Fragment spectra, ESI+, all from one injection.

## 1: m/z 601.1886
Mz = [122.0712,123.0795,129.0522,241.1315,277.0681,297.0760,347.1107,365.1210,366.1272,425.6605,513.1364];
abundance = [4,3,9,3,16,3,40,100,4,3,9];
Likely O=C(OCCOCCO)c1ccccc1C(=O)OCCOCCOC(=O)c1ccccc1C(=O)OCCOCCO (C28H34O13, [M+Na]+). It comes off at 11.4 min.
Candidates for C28H34O13 [M+Na]+, with the chance of each: 0.72 O=C(OCCOCCO)c1ccccc1C(=O)OCCOCCOC(=O)c1ccccc1C(=O)OCCOCCO; 0.28 none of these
Peaks: 513.1364 C24H26NaO11+ loss of C4H8O2; 365.1210 C16H22NaO8+; 347.1107 C16H20NaO7+; 277.0681 C12H14NaO6+; 129.0522 C4H10NaO3+

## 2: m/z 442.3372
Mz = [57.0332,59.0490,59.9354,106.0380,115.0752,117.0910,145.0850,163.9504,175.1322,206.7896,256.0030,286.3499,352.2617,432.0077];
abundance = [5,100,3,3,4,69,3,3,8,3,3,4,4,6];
Likely PPG (7), CC(O)COC(C)COC(C)COC(C)COC(C)COC(C)COC(C)CO (C21H44O8, [M+NH4]+). Class: Organooxygen compounds. It comes off at 11.5 min.
Candidates for C21H44O8 [M+NH4]+, with the chance of each: 0.83 PPG (7), CC(O)COC(C)COC(C)COC(C)COC(C)COC(C)COC(C)CO; 0.03 CC(O)COCC(C)OCC(C)OCC(C)OCC(C)OCC(C)OCC(C)O; 0.14 none of these
Peaks: 175.1322 C9H19O3+; 117.0910 C6H13O2+; 59.0490 C3H7O+; 57.0332 C3H5O+

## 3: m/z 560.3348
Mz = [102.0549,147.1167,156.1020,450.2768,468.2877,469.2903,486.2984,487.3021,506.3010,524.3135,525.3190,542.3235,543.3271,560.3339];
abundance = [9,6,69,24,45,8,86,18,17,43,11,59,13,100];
Neutral losses: H2O to 542.3235, 2 H2O to 524.3135. Low-mass fragments fit 156.1020 C8H14NO2+, 147.1167 C11H15+, 102.0549 C4H8NO2+. Ranked ion formulas (unconfirmed): C30H46N3O7+, score 0.09. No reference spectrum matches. It comes off at 11.6 min.

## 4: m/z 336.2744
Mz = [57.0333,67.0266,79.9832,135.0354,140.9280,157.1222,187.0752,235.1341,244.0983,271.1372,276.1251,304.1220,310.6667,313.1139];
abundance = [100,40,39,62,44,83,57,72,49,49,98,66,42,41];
Ion formula C17H38NO5+; adduct and structure open. This scan alone may not settle the call. It comes off at 11.6 min.

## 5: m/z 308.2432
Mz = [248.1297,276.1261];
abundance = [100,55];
Tentative composition C15H34NO5+. This ion alone may not settle the call. It comes off at 11.6 min.

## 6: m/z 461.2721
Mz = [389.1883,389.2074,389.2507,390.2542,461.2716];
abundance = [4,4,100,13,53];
C21H42NaO9+; most likely C21H42O9 as [M+Na]+. No structure assigned. It comes off at 11.6 min.
Candidates for C21H42O9 [M+Na]+, with the chance of each: 0.24 CC(O)COC(C)COC(C)COC(C)COC(C)COC(C)COCCC(=O)O; 0.11 CC(O)COC(C)COC(C)COC(C)COC(C)COC(C)COC(C)C(=O)O (in silico); 0.65 none of these
Peaks: 461.2716 C21H42NaO9+ precursor; 389.2507 C18H38NaO7+ loss of C3H4O2

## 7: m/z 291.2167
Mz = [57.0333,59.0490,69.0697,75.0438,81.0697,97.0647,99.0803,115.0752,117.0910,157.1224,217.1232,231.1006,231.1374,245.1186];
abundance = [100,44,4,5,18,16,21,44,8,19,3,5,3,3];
[M+H]+ of C15H30O5; a weak lead is C=CCOCC(C)OCC(C)OCC(C)OCC(C)O or something close to it. It comes off at 11.7 min.
Candidates for C15H30O5 [M+H]+, with the chance of each: 0.40 C=CCOCC(C)OCC(C)OCC(C)OCC(C)O; 0.18 2-[2-[2-(2-prop-2-enoxypropoxy)propoxy]propoxy]propan-1-ol, C=CCOC(C)COC(C)COC(C)COC(C)CO; 0.42 none of these
Peaks: 157.1224 C9H17O2+ loss of C6H14O3; 117.0910 C6H13O2+ loss of C9H18O3; 115.0752 C6H11O2+ loss of C9H20O3; 99.0803 C6H11O+ loss of C9H20O4; 97.0647 C6H9O+ loss of C9H22O4; 81.0697 C6H9+; 75.0438 C3H7O2+; 59.0490 C3H7O+; 57.0333 C3H5O+

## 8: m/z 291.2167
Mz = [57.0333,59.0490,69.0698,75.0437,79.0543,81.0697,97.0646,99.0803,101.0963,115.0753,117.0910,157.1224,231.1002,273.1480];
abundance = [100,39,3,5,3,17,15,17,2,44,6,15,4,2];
[M+H]+ of C15H30O5; a weak lead is C=CCOCC(C)OCC(C)OCC(C)OCC(C)O or something close to it. It comes off at 11.7 min.
Candidates for C15H30O5 [M+H]+, with the chance of each: 0.40 C=CCOCC(C)OCC(C)OCC(C)OCC(C)O; 0.18 2-[2-[2-(2-prop-2-enoxypropoxy)propoxy]propoxy]propan-1-ol, C=CCOC(C)COC(C)COC(C)COC(C)CO; 0.42 none of these
Peaks: 157.1224 C9H17O2+ loss of C6H14O3; 117.0910 C6H13O2+ loss of C9H18O3; 115.0753 C6H11O2+ loss of C9H20O3; 99.0803 C6H11O+ loss of C9H20O4; 97.0646 C6H9O+ loss of C9H22O4; 81.0697 C6H9+; 75.0437 C3H7O2+; 59.0490 C3H7O+; 57.0333 C3H5O+

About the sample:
Source given for the study: environmental samples
Mass spectrometer: Q Exactive
Preparation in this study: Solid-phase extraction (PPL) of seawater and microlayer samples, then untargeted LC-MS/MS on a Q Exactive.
Extract: solid-phase extraction (PPL)
Setting: seaspray mesocosm
Material: total organic matter
Study: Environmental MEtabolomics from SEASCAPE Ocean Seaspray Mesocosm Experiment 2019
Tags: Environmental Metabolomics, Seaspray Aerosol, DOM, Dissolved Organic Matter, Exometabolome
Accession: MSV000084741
